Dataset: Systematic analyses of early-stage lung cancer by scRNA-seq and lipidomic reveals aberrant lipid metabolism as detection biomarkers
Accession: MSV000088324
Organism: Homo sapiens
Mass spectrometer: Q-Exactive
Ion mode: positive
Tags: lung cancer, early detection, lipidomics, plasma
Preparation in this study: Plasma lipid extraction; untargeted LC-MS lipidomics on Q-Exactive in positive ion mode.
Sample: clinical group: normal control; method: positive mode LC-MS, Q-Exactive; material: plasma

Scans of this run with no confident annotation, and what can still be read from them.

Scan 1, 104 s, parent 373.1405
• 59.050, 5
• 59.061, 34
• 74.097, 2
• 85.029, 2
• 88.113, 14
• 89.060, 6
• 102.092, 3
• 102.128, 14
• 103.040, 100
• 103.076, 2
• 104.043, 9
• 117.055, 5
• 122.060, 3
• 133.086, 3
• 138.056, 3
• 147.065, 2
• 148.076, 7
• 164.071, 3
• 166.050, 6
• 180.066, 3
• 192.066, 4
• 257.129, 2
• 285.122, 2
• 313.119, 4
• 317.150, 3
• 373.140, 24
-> Candidate ion formulas, none certain: C19H21N2O6+, score 0.50. The first would be C19H20N2O6 as [M+H]+. If C19H21N2O6+: peaks explained: 192.066 C10H10NO3+, 166.050 C8H8NO3+, 148.076 C9H10NO+, 117.055 C5H9O3+, 103.040 C4H7O3+, 89.060 C4H9O2+, 88.113 C5H14N+, 59.061 C2H7N2+, 59.050 C3H7O+.

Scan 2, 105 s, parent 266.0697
• 59.050, 7 <C3H7O+>
• 67.055, 14 <C5H7+>
• 68.050, 4 <C4H6N+>
• 72.045, 10 <C3H6NO+>
• 76.040, 15 <C2H6NO2+>
• 82.066, 5 <C5H8N+>
• 85.065, 4 <C5H9O+>
• 88.040, 10 <C3H6NO2+>
• 89.060, 8 <C4H9O2+>
• 100.040, 5 <C4H6NO2+>
• 102.128, 10 <C6H16N+>
• 103.076, 4
• 105.001, 46 <C3H5O2S+>
• 111.045, 4
• 116.144, 54
• 117.055, 7 <C5H9O3+>
• 119.050, 5 <C8H7O+>
• 128.035, 16 <C5H6NO3+>
• 130.159, 9
• 131.017, 4
• 137.027, 17 <C4H9O3S+>
• 142.087, 4
• 142.159, 5
• 146.060, 41 <C9H8NO+>
• 147.055, 4
• 147.064, 6
• 149.026, 21 <C8H5O3+>
• 162.059, 13 <C6H12NO2S+>
• 163.042, 4 <C6H11O3S+>
• 173.072, 5
• 174.022, 13 <C6H8NO3S+ (C3H8O3 lost)>
• 188.071, 5
• 201.066, 7
• 206.049, 100 <C7H12NO4S+ (C2H4O2 lost)>
• 207.050, 6
• 208.016, 5
-> C9H16NO6S+; most likely C9H15NO6S as [M+H]+. No structure assigned. Estimated probability 0.75.

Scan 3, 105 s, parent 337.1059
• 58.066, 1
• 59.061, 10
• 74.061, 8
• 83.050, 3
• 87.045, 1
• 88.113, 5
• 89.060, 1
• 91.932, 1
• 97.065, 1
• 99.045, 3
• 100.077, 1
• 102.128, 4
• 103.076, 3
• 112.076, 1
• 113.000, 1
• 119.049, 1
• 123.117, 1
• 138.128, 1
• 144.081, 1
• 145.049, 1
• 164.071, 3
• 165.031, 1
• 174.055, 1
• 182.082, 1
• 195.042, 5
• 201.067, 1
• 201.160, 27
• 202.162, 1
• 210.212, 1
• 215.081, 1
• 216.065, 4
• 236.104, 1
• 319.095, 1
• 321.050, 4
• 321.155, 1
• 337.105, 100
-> Tentative composition C15H22KO6+. Another ion of the same compound would help confirm this.

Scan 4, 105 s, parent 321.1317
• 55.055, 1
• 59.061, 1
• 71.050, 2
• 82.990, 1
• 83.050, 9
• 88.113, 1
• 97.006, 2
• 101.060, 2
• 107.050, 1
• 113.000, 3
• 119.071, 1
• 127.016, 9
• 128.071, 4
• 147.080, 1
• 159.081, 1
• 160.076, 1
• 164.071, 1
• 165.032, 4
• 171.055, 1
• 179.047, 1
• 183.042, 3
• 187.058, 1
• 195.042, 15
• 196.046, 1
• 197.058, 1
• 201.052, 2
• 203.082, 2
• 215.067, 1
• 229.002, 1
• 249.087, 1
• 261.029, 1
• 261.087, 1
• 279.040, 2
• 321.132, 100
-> By mass alone: 119.071 C5H11O3+, 88.113 C5H14N+, 59.061 C2H7N2+, 55.055 C4H7+.

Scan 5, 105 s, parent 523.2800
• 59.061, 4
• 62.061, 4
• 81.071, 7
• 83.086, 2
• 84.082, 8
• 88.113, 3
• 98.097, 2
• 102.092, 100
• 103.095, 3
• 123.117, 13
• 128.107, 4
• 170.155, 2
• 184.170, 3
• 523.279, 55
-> By mass alone: 84.082 C5H10N+, 81.071 C6H9+.

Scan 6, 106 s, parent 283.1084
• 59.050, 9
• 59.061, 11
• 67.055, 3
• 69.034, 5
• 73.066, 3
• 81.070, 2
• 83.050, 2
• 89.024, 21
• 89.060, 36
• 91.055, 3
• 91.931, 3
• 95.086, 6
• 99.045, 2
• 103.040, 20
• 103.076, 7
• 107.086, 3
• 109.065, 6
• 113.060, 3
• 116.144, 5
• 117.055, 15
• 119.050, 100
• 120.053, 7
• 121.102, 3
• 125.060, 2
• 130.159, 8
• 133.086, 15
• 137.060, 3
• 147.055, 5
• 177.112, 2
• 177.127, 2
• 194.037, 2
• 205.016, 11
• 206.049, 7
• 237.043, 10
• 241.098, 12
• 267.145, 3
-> Precursor loses C2H2O to 241.098. By mass alone: 130.159 C8H20N+, 117.055 C5H9O3+, 116.144 C7H18N+, 103.040 C4H7O3+, 95.086 C7H11+, 89.060 C4H9O2+, 89.024 C3H5O3+, 59.061 C2H7N2+, 59.050 C3H7O+. Commonly read as 89.060 (polyethylene glycol unit), though other structures fit.

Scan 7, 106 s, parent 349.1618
• 59.061, 100 <C2H7N2+>
• 71.050, 6 <C4H7O+>
• 81.071, 7 <C6H9+>
• 82.990, 9
• 83.050, 23 <C5H7O+>
• 88.113, 81 <C5H14N+>
• 89.116, 7
• 95.086, 6 <C7H11+>
• 97.065, 7 <C6H9O+>
• 99.045, 17 <C5H7O2+>
• 101.024, 12 <C4H5O3+>
• 101.060, 8 <C5H9O2+>
• 107.086, 13 <C8H11+>
• 109.066, 6 <C7H9O+>
• 110.037, 12
• 111.045, 19 <C6H7O2+>
• 113.060, 10 <C6H9O2+>
• 119.071, 6 <C5H11O3+>
• 121.102, 46 <C9H13+>
• 123.117, 16 <C9H15+>
• 125.060, 6 <C7H9O2+>
• 127.039, 48 <C6H7O3+>
• 128.047, 59
• 129.055, 6 <C6H9O3+>
• 149.096, 21 <C10H13O+>
• 165.092, 8 <C10H13O2+>
• 166.099, 13
• 167.107, 64 <C10H15O2+>
• 183.042, 18 <C7H7N2O4+>
• 183.103, 7 <C10H15O3+>
• 201.052, 11 <C7H9N2O5+>
• 214.108, 85 <C10H16NO4+>
• 215.111, 7
• 265.024, 15
• 332.134, 14 <C14H22NO8+ (NH3 lost)>
• 349.162, 13 <C14H25N2O8+ precursor>
-> Tentative composition C14H25N2O8+. A better scan would help confirm this. Estimated probability 0.71.
Ranked candidates for C14H24N2O8 [M+H]+: O=C(O)CCN(CCC(=O)O)CCN(CCC(=O)O)CCC(=O)O, p=0.25; COC(=O)CN(CCN(CC(=O)OC)CC(=O)OC)CC(=O)OC, p=0.07; other, p=0.68

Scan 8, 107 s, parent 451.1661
• 55.055, 4
• 57.071, 10 <C4H9+>
• 59.061, 24
• 71.050, 6 <C4H7O+>
• 82.990, 8 <H4O3P+>
• 83.050, 53 <C5H7O+>
• 88.113, 11
• 89.060, 3
• 101.060, 5 <C5H9O2+>
• 102.128, 10
• 117.011, 31
• 130.159, 3
• 135.021, 12 <C4H8O3P+>
• 147.021, 10 <C5H8O3P+>
• 147.117, 4
• 165.031, 49 <C5H10O4P+>
• 175.016, 70 <C6H8O4P+>
• 176.020, 4
• 181.027, 6 <C5H10O5P+>
• 227.047, 8 <C10H12O4P+>
• 231.078, 12 <C10H16O4P+>
• 275.069, 16
• 295.119, 15
• 313.121, 7 <C15H22O5P+>
• 321.029, 10 <C11H15O7P2+>
• 323.151, 20
• 331.131, 66
• 332.135, 6
• 339.039, 11 <C11H17O8P2+>
• 377.092, 32 <C15H23O7P2+ (C4H10O lost)>
• 378.095, 4
• 387.193, 10
• 395.103, 100 <C15H25O8P2+ (C4H8 lost)>
• 396.106, 12
• 433.155, 10 <C19H31O7P2+ (H2O lost)>
• 451.166, 45 <C19H33O8P2+ precursor>
-> Tentative composition C19H33O8P2+. Estimated probability 0.61.

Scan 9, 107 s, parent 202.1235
• 58.066, 12 <C3H8N+>
• 74.061, 21 <C3H8NO+>
• 98.097, 100 <C6H12N+>
• 99.100, 4
• 102.092, 4 <C5H12NO+>
• 112.076, 4
• 113.097, 2
• 123.117, 4
• 170.154, 26
• 171.056, 2
• 174.092, 30 <C11H12NO+ (C2H4 lost)>
• 175.095, 3
• 202.123, 70 <C13H16NO+ precursor>
-> Tentative composition C13H16NO+. A better scan would help confirm this. Estimated probability 0.80.
Ranked candidates for C13H15NO [M+H]+: 6-ethoxy-2,4-dimethylquinoline, CCOc1ccc2nc(C)cc(C)c2c1, p=0.24; other, p=0.76

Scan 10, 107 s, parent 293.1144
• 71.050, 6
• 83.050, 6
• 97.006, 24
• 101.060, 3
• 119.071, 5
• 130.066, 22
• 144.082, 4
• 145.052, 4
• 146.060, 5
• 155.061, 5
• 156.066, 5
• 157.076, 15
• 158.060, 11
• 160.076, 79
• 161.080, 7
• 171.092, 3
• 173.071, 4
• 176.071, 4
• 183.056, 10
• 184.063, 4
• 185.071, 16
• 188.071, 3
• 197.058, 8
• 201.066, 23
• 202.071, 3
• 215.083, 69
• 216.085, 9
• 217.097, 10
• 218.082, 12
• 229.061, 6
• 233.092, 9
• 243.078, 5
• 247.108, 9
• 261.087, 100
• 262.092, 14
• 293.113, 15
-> Probably not a sample metabolite as such: calcium adduct ion, CaC11H22N2O3Na+. Estimated probability 0.67.

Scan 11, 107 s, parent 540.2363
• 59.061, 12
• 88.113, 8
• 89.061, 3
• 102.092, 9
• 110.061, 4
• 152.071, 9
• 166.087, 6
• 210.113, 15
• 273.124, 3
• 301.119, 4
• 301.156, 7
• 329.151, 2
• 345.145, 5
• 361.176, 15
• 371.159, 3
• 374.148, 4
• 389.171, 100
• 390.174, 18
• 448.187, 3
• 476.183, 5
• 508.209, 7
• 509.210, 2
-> By mass alone: 88.113 C5H14N+, 59.061 C2H7N2+.

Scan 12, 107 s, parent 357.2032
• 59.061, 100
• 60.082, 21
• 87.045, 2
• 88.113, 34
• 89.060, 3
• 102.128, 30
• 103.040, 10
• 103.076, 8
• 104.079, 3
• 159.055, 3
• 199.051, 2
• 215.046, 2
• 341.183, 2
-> Candidate ion formulas, none certain: C17H29N2O6+, score 0.33. By mass alone: 103.040 C4H7O3+, 102.128 C6H16N+, 88.113 C5H14N+, 60.082 C3H10N+, 59.061 C2H7N2+.

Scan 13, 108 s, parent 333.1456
• 59.061, 31 <C2H7N2+>
• 74.097, 6 <C4H12N+>
• 85.029, 28 <C4H5O2+>
• 88.113, 15 <C5H14N+>
• 95.086, 5 <C7H11+>
• 97.066, 14 <C6H9O+>
• 99.045, 9 <C5H7O2+>
• 101.060, 6 <C5H9O2+>
• 102.128, 9
• 109.065, 8 <C7H9O+>
• 109.102, 6 <C8H13+>
• 111.081, 5 <C7H11O+>
• 113.060, 10 <C6H9O2+>
• 123.081, 5 <C8H11O+>
• 131.071, 5 <C6H11O3+>
• 134.061, 5 <C8H8NO+>
• 136.076, 5 <C8H10NO+>
• 162.055, 8 <C9H8NO2+>
• 169.087, 10 <C9H13O3+>
• 213.103, 10 <C13H13N2O+>
• 226.074, 22 <C10H12NO5+>
• 227.082, 5 <C13H11N2O2+>
• 227.118, 19 <C14H15N2O+>
• 229.098, 12 <C13H13N2O2+>
• 240.088, 15 <C11H14NO5+ (C6H7N lost)>
• 241.097, 77 <C14H13N2O2+ (C3H8O3 lost)>
• 242.101, 8
• 255.113, 100 <C15H15N2O2+ (C2H6O3 lost)>
• 256.094, 11
• 256.120, 10 <C12H18NO5+ (C5H3N lost)>
• 283.108, 79 <C16H15N2O3+ (CH6O2 lost)>
• 284.115, 11
• 301.119, 81 <C16H17N2O4+ (CH4O lost)>
• 302.121, 13
• 315.133, 10 <C17H19N2O4+ (H2O lost)>
• 333.149, 10 <C17H21N2O5+ precursor>
-> C17H21N2O5+; most likely C17H20N2O5 as [M+H]+. No structure assigned. Estimated probability 0.90.

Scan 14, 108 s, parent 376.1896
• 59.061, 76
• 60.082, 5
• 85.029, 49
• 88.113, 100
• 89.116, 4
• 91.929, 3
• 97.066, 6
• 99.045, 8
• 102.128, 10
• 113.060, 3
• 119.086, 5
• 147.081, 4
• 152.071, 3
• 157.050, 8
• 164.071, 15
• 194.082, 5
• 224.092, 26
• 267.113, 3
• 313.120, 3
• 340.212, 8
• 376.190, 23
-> Candidate ion formulas, none certain: C16H30N3O5S+, score 0.09. By mass alone: 102.128 C6H16N+, 88.113 C5H14N+, 85.029 C4H5O2+, 59.061 C2H7N2+. Commonly read as 85.029 (the acylcarnitine marker), though other structures fit.

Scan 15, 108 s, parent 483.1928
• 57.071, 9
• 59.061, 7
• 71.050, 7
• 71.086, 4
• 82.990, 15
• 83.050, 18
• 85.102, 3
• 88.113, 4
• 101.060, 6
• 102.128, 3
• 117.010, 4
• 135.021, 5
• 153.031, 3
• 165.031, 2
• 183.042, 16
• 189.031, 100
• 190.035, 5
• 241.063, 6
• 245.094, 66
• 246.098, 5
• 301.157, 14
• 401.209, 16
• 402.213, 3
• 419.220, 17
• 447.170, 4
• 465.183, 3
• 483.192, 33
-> Reads as metal adduct ion. Estimated probability 0.58.

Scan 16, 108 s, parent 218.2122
• 57.071, 2 <C4H9+>
• 70.066, 5 <C4H8N+>
• 71.086, 2 <C5H11+>
• 75.045, 17 <C3H7O2+>
• 80.050, 4
• 88.076, 13 <C4H10NO+>
• 95.050, 1
• 98.061, 1
• 102.092, 4 <C5H12NO+>
• 106.087, 8 <C4H12NO2+>
• 113.060, 1
• 134.060, 1
• 141.001, 2
• 142.123, 3
• 146.060, 1
• 148.076, 4
• 159.055, 10
• 160.076, 1
• 162.092, 2
• 174.091, 2
• 174.186, 1 <C10H24NO+ (C2H4O lost)>
• 175.100, 1
• 176.107, 4
• 177.102, 24
• 178.106, 2
• 186.025, 1
• 187.051, 1
• 187.087, 1
• 188.107, 2
• 189.115, 2
• 190.123, 4
• 200.201, 7 <C12H26NO+ (H2O lost)>
• 201.113, 1
• 202.123, 3
• 203.130, 1
• 218.212, 100 <C12H28NO2+ precursor>
-> C12H28NO2+; most likely C12H27NO2 as [M+H]+. No structure assigned. Estimated probability 0.85.
Ranked candidates: 2-[2-hydroxyethyl(octyl)amino]ethanol, CCCCCCCCN(CCO)CCO as [M+H]+, p=0.26; Dodecanoic acid, CCCCCCCCCCCC(=O)O as [M+NH4]+, p=0.20; other, p=0.54
